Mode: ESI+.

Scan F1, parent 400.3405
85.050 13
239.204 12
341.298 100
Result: The ion is C23H46NO4+. Some main peaks are unassigned, so the spectrum may be mixed. Observed at 7.2 min.

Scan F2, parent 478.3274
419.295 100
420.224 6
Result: The ion is C24H49NO6P+. A better scan would help confirm this. Observed at 7.4 min.

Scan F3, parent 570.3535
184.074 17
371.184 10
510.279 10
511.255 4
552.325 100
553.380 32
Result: The ion is C30H53NO7P+. A better scan would help confirm this. Observed at 7.3 min.

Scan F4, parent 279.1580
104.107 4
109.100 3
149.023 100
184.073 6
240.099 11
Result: [M+H]+ of C16H22O4; a weak lead is Dibutyl phthalate, CCCCOC(=O)c1ccccc1C(=O)OCCCC or something close to it. Observed at 6.8 min.
Peak formulas, by exact mass: 149.023: C8H5O3+
Possible structures for C16H22O4 [M+H]+ (probability): Dibutyl phthalate, CCCCOC(=O)c1ccccc1C(=O)OCCCC: 50%; Diisobutyl phthalate, CC(C)COC(=O)c1ccccc1C(=O)OCC(C)C: 7%; MEHP, CCCCC(CC)COC(=O)c1ccccc1C(=O)O: 5%; not listed: 38%

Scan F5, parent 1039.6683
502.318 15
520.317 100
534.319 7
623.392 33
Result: Tentative composition C52H101N2O14P2+. A better scan would help confirm this. Some main peaks are unassigned, so the spectrum may be mixed. Observed at 6.8 min.

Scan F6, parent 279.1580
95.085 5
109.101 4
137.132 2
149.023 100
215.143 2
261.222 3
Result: [M+H]+ of C16H22O4; a weak lead is Dibutyl phthalate, CCCCOC(=O)c1ccccc1C(=O)OCCCC or something close to it. Observed at 7.5 min.
Peak formulas, by exact mass: 95.085: C7H11+; 149.023: C8H5O3+
Possible structures for C16H22O4 [M+H]+ (probability): Dibutyl phthalate, CCCCOC(=O)c1ccccc1C(=O)OCCCC: 51%; Diisobutyl phthalate, CC(C)COC(=O)c1ccccc1C(=O)OCC(C)C: 7%; MEHP, CCCCC(CC)COC(=O)c1ccccc1C(=O)O: 5%; not listed: 37%

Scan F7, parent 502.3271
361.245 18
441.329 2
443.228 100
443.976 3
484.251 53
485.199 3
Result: Tentative composition C26H49NO6P+. A better scan would help confirm this. Observed at 6.8 min.

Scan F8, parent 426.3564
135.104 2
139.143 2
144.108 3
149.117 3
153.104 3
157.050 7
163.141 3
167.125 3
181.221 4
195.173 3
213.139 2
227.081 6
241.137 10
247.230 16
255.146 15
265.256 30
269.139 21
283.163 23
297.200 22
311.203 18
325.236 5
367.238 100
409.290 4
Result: Tentative composition C25H48NO4+. Some main peaks are unassigned, so the spectrum may be mixed. Observed at 7.4 min.

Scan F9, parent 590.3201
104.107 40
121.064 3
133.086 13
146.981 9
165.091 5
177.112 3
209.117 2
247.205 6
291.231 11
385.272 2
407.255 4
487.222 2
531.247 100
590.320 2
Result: Likely the lipid LPC 22:6 (C30H50NO7P, [M+Na]+). Observed at 6.6 min.
Peak formulas, by exact mass: 104.107: C5H14NO+; 146.981: C2H5NaO4P+; 165.091: C10H13O2+; 247.205: C17H27O+; 291.231: C19H31O2+; 531.247: C27H41NaO7P+ (C3H9N lost); 590.320: C30H50NNaO7P+ (precursor)

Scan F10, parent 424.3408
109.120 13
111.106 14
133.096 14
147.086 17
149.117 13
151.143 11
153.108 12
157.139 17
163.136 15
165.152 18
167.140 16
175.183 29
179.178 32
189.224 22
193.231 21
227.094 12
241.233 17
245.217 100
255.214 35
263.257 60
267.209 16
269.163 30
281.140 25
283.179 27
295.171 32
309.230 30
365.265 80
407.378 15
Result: Tentative composition C25H46NO4+. Observed at 6.6 min.

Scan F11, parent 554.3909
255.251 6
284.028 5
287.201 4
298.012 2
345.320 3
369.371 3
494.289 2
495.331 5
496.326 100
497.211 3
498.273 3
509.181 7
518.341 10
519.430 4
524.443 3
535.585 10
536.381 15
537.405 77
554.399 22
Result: Tentative composition C26H57N3O7P+. A better scan would help confirm this. Observed at 7.3 min.
Peak formulas, by exact mass: 536.381: C26H55N3O6P+ (H2O lost)

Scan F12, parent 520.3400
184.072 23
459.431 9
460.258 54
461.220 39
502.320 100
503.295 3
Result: Tentative composition C26H51NO7P+. A better scan would help confirm this. Some main peaks are unassigned, so the spectrum may be mixed. Observed at 7.2 min.

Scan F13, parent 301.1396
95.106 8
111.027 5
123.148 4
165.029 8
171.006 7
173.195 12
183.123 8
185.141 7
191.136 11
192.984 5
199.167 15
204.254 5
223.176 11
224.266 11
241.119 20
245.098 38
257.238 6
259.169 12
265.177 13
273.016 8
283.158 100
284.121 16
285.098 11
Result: The ion is C16H22NaO4+. Another ion of the same compound would help confirm this. Observed at 6.4 min.

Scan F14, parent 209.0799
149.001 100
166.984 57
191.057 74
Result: Tentative composition C11H13O4+. Some main peaks are unassigned, so the spectrum may be mixed. Observed at 7.1 min.

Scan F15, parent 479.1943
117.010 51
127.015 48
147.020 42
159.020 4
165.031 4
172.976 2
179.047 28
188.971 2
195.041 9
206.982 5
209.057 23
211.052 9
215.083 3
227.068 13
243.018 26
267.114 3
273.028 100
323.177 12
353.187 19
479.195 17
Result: C21H37O8P2+; most likely C21H36O8P2 as [M+H]+. No structure assigned. Observed at 6.5 min.
Peak formulas, by exact mass: 127.015: C2H8O4P+; 147.020: C5H8O3P+; 179.047: C6H12O4P+; 195.041: C6H12O5P+; 206.982: C2H9O7P2+; 209.057: C7H14O5P+; 211.052: C10H12O3P+; 243.018: C6H13O6P2+; 273.028: C7H15O7P2+; 323.177: C18H28O3P+; 353.187: C19H30O4P+; 479.195: C21H37O8P2+ (precursor)
Possible structures for C21H36O8P2 [M+H]+ (probability): COP(=O)(OC)OCC1(CO)COP(Oc2ccc(C(C)(C)C)cc2C(C)(C)C)OC1 (in silico): 13%; not listed: 87%

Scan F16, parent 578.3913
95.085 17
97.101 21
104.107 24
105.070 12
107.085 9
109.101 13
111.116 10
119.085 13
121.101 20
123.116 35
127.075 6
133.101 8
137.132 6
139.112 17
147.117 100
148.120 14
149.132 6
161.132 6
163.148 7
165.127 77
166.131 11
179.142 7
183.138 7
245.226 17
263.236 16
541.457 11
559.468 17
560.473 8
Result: Small ions: 165.127 C11H17O+, 163.148 C12H19+, 161.132 C12H17+, 149.132 C11H17+, 147.117 C11H15+, 139.112 C9H15O+, 137.132 C10H17+, 133.101 C10H13+, 127.075 C7H11O2+, 123.116 C9H15+, 121.101 C9H13+, 119.085 C9H11+, 111.116 C8H15+, 109.101 C8H13+, 107.085 C8H11+, 105.070 C8H9+, 104.107 C5H14NO+, 97.101 C7H13+, 95.085 C7H11+. Possible markers: 104.107 (choline). No confident formula. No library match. Observed at 6.9 min.

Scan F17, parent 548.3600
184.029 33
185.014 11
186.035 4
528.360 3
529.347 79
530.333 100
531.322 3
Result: Tentative composition C28H53NO7P+. The selected precursor is its M+2 isotope peak. Observed at 7.3 min.

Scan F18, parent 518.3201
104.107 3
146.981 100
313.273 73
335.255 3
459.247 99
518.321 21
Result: Tentatively the lipid LPC 16:0 (C24H50NO7P, [M+Na]+). Observed at 7.2 min.
Peak formulas, by exact mass: 146.981: C2H5NaO4P+; 313.273: C19H37O3+; 459.247: C21H41NaO7P+ (C3H9N lost); 518.321: C24H50NNaO7P+ (precursor)

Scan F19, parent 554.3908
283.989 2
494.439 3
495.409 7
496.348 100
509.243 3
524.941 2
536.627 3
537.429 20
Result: Tentative composition C26H57N3O7P+. A better scan would help confirm this. Observed at 7.6 min.

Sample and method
Organism: Homo sapiens
Acquired on: LTQ Velos ETD
Material: blood plasma
Method: LC-MS/MS lipidomics, positive mode
Clinical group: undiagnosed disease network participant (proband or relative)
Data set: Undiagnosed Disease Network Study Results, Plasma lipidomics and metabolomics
